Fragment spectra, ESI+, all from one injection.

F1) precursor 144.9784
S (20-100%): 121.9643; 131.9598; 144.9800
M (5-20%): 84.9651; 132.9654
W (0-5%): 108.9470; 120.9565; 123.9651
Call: Likely inorganic or metal-containing ion. RT = 7.9 min

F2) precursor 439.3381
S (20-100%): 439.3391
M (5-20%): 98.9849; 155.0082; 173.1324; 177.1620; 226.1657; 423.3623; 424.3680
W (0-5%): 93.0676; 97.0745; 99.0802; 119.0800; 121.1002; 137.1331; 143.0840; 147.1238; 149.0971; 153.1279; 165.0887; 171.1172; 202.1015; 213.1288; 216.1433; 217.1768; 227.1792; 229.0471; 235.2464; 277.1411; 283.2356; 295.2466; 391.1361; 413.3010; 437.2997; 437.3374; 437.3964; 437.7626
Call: Best ion formula, uncertain: C24H48NaO5+. Another ion of the same compound would help confirm this. RT = 8.2 min

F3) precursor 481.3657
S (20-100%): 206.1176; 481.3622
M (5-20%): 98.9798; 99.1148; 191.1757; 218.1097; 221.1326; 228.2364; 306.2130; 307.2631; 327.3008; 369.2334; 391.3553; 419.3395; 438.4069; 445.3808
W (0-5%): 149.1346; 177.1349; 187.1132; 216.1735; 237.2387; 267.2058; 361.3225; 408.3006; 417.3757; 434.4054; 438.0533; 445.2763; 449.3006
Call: The ion is C30H50NaO3+. Another ion of the same compound would help confirm this. RT = 7.7 min

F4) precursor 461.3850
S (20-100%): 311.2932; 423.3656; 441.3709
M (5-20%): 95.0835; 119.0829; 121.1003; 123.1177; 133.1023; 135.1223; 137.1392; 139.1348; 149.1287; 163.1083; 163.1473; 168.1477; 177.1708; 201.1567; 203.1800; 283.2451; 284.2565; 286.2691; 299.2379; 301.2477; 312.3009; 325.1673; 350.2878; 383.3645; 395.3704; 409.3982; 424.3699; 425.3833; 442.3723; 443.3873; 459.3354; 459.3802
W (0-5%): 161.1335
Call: The ion is C26H53O6+. A better scan would help confirm this. RT = 8.2 min

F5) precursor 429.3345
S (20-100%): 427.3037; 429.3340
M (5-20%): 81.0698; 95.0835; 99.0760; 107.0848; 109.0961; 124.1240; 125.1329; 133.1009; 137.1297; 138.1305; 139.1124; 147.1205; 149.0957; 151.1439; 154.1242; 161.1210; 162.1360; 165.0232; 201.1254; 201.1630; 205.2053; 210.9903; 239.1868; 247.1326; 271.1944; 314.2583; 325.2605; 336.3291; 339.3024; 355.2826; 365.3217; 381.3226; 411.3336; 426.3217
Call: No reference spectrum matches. No formula scored well. Fragments with one fitting formula: 139.1124 C9H15O+, 133.1009 C10H13+, 125.1329 C9H17+, 107.0848 C8H11+, 81.0698 C6H9+. RT = 7.4 min

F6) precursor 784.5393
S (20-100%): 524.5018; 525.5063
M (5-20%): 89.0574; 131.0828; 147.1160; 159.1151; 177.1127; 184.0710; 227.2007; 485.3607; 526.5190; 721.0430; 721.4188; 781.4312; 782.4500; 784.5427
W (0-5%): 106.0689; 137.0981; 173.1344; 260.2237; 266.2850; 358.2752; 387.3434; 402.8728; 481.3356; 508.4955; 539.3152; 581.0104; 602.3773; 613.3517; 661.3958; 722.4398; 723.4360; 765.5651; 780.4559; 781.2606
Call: The ion is C39H78NO14+. A better scan would help confirm this. RT = 6.9 min.
Fragment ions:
- 784.5427 precursor
- 526.5190 C33H68NO3+
- 524.5018 C33H66NO3+
- 481.3356 C24H49O9+
- 358.2752 C23H36NO2+
- 227.2007 C14H27O2+
- 177.1127 C8H17O4+
- 147.1160 C11H15+

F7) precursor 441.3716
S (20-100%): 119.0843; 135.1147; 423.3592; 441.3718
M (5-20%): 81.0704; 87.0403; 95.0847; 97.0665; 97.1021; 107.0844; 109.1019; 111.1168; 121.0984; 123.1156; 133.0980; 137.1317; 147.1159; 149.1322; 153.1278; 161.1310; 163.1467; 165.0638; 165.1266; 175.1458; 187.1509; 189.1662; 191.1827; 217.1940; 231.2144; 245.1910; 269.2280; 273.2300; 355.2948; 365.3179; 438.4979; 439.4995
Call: The ion is C30H49O2+. RT = 7.7 min

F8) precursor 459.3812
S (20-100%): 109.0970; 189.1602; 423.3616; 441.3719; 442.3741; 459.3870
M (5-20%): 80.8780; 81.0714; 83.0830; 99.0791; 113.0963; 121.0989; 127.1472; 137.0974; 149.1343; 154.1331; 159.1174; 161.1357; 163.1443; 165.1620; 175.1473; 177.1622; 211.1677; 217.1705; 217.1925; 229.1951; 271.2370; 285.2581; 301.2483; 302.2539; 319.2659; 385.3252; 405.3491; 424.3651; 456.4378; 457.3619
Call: The ion is C30H51O3+. A better scan would help confirm this. RT = 8.2 min

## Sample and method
Species: Homo sapiens
MS platform: maXis
Study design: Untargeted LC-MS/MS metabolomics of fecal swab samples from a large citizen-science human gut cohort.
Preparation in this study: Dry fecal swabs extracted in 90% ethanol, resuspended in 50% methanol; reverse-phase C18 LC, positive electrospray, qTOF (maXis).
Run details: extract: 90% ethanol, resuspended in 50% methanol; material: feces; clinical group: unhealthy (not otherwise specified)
Data set: AmericanGut3K dataset
Accession: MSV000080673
